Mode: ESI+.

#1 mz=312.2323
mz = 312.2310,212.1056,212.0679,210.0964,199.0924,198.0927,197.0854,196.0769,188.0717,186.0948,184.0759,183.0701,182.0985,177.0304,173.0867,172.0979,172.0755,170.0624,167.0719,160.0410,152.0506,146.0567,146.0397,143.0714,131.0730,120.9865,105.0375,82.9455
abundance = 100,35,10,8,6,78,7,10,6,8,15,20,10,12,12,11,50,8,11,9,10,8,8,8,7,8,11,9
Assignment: C21H30NO+; most likely C21H29NO as [M+H]+. No structure assigned. It comes off at 19.0 min.

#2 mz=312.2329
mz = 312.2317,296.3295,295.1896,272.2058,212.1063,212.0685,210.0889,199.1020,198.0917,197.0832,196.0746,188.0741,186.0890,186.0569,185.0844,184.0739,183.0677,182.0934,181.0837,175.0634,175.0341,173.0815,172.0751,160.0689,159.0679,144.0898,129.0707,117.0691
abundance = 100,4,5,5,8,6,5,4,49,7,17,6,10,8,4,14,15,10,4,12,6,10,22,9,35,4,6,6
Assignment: The ion is C21H30NO+. This scan alone may not settle the call. It comes off at 19.0 min.

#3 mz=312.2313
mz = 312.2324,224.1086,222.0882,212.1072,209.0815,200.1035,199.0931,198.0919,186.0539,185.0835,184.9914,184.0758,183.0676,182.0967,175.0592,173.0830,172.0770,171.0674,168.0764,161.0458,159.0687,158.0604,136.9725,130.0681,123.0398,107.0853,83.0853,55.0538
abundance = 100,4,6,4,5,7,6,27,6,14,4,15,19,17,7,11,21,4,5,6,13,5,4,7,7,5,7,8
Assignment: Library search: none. No formula scored well. By mass alone: 107.0853 C8H11+, 83.0853 C6H11+, 55.0538 C4H7+. It comes off at 19.0 min.

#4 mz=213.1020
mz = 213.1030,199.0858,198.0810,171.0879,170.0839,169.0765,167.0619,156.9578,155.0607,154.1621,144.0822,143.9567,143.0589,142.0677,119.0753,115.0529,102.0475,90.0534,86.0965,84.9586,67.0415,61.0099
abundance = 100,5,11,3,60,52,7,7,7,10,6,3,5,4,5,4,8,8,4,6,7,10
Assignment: C13H13N2O+; most likely C13H12N2O as [M+H]+. No structure assigned. This scan alone may not settle the call. (p = 0.88). It comes off at 19.0 min.
Peak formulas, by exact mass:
102.0475 C8H6+•
155.0607 C10H7N2+ loss of C3H6O
169.0765 C11H9N2+ loss of C2H4O
170.0839 C11H10N2+•
213.1030 C13H13N2O+ (precursor)
Structure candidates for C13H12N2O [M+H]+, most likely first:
Harmine, COc1ccc2c(c1)[nH]c1c(C)nccc12: 0.39
6-Methoxyharman, COc1ccc2[nH]c3c(C)nccc3c2c1: 0.10
something else: 0.51

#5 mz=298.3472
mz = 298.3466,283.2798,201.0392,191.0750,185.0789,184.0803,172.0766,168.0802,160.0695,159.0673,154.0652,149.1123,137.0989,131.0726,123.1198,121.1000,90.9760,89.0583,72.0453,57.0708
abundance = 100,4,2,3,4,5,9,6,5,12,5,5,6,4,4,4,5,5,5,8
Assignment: Ion formula probably C20H44N+. This scan alone may not settle the call. It comes off at 19.1 min.

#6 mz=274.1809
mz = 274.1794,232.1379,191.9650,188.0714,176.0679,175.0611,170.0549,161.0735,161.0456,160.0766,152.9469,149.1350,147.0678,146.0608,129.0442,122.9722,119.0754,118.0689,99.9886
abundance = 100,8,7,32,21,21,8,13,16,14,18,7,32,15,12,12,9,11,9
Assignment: Ion formula probably C17H24NO2+. It comes off at 19.1 min.

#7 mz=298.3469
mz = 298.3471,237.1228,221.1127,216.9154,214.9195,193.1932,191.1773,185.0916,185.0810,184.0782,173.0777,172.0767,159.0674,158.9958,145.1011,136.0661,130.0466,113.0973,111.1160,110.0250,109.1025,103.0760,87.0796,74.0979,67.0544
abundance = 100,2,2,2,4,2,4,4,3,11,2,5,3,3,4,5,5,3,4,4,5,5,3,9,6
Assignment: Ion formula probably C20H44N+. It comes off at 19.1 min.

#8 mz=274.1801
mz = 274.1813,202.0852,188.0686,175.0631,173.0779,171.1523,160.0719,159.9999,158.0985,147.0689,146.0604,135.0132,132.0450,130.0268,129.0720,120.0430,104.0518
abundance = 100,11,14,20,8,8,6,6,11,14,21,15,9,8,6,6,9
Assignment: C17H24NO2+; most likely C17H23NO2 as [M+H]+. No structure assigned. It comes off at 19.1 min.

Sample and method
Species: Pseudomonas aeruginosa
Mass spectrometer: timsTOF Pro
Material: bacterial cell pellet
Extract: methanol
Time: grown to OD600 about 2
Method: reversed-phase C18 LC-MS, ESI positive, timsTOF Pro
Medium: LB medium
Strain: isolate MHH17704
Dataset: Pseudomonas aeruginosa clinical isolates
Keywords: Pseudomonas aeruginosa
